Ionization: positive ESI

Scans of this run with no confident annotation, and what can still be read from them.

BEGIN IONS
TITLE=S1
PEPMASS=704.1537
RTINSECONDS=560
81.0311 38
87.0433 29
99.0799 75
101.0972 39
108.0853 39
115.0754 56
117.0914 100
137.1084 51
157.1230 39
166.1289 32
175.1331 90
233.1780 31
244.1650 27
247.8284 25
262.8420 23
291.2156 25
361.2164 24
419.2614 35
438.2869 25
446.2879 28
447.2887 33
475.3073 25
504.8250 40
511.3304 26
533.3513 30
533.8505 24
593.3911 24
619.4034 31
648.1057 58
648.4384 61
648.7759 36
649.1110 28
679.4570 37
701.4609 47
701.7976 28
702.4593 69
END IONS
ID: Low-mass fragments fit 117.0914 C6H13O2+, 115.0754 C6H11O2+.

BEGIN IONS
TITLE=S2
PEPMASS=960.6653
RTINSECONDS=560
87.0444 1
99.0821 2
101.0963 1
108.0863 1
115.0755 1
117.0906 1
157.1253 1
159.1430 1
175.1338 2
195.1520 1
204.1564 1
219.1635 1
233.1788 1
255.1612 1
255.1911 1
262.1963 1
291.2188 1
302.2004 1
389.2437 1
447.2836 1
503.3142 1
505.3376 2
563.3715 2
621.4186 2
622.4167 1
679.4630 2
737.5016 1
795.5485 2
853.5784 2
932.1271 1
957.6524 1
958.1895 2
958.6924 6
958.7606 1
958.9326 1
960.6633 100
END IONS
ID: Low-mass fragments fit 117.0906 C6H13O2+, 115.0755 C6H11O2+, 101.0963 C6H13O+, 87.0444 C4H7O2+.

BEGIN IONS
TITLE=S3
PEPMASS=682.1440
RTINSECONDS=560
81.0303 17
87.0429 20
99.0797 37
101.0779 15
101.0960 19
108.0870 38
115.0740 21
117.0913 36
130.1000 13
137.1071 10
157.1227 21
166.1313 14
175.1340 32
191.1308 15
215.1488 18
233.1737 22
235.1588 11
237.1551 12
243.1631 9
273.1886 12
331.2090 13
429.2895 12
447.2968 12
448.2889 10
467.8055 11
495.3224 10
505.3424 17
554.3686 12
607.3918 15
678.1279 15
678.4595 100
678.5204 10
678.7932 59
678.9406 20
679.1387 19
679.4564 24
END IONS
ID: Low-mass fragments fit 157.1227 C9H17O2+, 137.1071 C8H13N2+, 117.0913 C6H13O2+, 101.0960 C6H13O+.

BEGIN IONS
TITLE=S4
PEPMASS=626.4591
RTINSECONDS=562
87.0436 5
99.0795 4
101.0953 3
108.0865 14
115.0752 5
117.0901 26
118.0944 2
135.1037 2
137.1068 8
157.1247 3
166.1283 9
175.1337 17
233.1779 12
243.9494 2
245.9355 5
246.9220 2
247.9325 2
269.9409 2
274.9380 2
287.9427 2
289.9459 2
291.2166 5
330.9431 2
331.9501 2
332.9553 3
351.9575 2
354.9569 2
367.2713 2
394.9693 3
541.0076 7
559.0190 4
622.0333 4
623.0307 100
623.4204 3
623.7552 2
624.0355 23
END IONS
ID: Low-mass fragments fit 137.1068 C8H13N2+, 115.0752 C6H11O2+, 87.0436 C4H7O2+.

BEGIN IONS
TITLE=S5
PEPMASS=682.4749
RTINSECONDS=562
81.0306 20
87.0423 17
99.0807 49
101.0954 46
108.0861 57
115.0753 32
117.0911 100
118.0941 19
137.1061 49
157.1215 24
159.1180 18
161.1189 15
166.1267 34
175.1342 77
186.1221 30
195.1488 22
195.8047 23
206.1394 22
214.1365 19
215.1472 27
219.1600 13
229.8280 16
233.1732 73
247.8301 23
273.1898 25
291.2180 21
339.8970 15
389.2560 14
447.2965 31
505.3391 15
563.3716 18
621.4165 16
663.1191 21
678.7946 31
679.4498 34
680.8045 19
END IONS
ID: Low-mass fragments fit 117.0911 C6H13O2+, 115.0753 C6H11O2+, 99.0807 C6H11O+.

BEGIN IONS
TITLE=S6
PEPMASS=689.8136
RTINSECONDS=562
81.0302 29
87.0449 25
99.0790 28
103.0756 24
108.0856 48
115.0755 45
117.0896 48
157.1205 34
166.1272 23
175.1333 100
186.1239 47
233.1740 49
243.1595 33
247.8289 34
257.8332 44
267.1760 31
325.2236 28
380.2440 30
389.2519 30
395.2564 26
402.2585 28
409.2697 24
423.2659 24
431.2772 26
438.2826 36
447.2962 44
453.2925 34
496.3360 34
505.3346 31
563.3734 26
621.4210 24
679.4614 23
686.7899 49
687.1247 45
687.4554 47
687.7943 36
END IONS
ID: Low-mass fragments fit 115.0755 C6H11O2+, 103.0756 C5H11O2+.

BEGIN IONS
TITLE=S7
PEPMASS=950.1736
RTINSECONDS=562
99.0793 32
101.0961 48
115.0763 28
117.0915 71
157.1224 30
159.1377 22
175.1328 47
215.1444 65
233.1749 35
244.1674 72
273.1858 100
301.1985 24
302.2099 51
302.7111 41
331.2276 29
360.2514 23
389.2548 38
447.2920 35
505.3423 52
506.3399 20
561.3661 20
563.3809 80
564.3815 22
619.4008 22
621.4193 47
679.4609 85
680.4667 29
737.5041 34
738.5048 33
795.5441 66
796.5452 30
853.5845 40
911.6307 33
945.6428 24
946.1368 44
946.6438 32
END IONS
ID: Low-mass fragments fit 159.1377 C9H19O2+, 157.1224 C9H17O2+, 117.0915 C6H13O2+, 101.0961 C6H13O+.

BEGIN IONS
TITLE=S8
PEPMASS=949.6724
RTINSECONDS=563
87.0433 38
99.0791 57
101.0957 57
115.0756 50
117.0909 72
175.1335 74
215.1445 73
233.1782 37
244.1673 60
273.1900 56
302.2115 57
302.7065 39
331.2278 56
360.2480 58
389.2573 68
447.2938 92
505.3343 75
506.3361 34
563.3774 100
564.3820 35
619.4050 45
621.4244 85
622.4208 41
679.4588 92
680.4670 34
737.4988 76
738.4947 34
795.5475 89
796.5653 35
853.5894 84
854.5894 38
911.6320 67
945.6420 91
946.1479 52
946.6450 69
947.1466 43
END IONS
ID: Low-mass fragments fit 117.0909 C6H13O2+, 115.0756 C6H11O2+.

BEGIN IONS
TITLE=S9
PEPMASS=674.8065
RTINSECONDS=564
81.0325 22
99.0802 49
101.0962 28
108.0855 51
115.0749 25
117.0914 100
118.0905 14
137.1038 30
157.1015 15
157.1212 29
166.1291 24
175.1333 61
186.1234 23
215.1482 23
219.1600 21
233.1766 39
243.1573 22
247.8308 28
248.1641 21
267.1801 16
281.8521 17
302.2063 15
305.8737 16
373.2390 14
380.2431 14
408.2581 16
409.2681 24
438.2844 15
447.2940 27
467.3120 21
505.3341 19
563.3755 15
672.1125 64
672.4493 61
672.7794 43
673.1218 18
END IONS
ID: Low-mass fragments fit 157.1015 C12H13+, 117.0914 C6H13O2+, 101.0962 C6H13O+, 99.0802 C6H11O+.

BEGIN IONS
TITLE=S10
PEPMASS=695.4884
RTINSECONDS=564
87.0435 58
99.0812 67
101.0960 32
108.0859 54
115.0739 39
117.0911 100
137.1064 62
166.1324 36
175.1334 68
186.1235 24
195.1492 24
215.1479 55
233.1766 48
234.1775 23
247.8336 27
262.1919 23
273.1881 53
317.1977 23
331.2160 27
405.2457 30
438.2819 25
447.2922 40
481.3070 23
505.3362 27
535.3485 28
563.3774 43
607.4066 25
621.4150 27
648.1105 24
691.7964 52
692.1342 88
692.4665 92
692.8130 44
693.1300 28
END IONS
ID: Low-mass fragments fit 117.0911 C6H13O2+, 101.0960 C6H13O+, 87.0435 C4H7O2+.

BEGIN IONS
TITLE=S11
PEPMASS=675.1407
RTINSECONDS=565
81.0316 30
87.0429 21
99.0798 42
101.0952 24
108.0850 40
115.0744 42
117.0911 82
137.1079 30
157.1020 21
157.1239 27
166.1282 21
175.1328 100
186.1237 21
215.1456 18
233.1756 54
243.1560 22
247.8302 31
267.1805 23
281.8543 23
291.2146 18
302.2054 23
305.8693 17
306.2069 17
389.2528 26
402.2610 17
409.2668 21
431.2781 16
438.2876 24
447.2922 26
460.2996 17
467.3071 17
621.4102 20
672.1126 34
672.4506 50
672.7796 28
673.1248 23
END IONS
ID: Low-mass fragments fit 137.1079 C8H13N2+, 117.0911 C6H13O2+.

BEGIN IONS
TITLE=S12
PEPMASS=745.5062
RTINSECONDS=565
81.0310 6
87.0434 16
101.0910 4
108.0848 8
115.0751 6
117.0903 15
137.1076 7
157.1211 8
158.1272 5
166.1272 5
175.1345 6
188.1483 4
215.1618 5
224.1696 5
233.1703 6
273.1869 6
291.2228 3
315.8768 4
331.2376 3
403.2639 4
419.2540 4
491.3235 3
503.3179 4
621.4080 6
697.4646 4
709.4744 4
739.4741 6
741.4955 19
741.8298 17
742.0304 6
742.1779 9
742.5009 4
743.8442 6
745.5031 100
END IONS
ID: Low-mass fragments fit 137.1076 C8H13N2+, 115.0751 C6H11O2+.

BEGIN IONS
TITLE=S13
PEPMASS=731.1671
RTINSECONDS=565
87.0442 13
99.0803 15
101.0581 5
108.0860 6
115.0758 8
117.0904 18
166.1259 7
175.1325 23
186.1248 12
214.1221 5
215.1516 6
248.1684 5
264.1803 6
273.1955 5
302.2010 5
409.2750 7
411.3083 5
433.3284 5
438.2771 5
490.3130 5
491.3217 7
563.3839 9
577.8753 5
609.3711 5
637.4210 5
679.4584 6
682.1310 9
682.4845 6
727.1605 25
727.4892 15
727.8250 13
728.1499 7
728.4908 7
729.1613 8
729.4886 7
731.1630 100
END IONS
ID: Low-mass fragments fit 115.0758 C6H11O2+, 99.0803 C6H11O+, 87.0442 C4H7O2+.

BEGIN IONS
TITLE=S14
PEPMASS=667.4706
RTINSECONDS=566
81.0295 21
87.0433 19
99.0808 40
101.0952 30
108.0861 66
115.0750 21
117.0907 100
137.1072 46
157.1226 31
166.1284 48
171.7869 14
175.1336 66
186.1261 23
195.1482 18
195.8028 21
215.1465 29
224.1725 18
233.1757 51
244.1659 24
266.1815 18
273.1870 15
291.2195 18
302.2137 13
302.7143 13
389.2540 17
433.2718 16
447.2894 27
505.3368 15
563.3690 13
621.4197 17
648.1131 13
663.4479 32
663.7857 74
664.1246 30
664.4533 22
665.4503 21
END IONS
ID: Low-mass fragments fit 157.1226 C9H17O2+, 137.1072 C8H13N2+, 117.0907 C6H13O2+, 115.0750 C6H11O2+, 99.0808 C6H11O+.

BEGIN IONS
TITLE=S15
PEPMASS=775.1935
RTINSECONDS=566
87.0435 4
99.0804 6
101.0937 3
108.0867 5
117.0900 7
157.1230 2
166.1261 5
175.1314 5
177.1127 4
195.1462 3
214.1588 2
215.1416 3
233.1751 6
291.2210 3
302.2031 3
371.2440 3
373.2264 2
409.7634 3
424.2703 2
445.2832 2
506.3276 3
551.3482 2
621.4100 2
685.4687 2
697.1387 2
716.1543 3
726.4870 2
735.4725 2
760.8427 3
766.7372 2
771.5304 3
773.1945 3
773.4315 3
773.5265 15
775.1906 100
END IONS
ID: Low-mass fragments fit 157.1230 C9H17O2+, 99.0804 C6H11O+, 87.0435 C4H7O2+.

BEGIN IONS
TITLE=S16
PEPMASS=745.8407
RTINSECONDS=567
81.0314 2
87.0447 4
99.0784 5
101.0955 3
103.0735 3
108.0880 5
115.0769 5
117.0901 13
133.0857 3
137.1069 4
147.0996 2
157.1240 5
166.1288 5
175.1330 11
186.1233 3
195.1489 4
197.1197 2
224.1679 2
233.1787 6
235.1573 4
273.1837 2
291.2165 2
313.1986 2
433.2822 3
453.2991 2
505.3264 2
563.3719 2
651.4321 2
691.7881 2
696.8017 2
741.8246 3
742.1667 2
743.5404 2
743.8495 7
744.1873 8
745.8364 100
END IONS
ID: Low-mass fragments fit 137.1069 C8H13N2+, 133.0857 C6H13O3+. Possible markers: 133.0857 (polyethylene glycol unit).
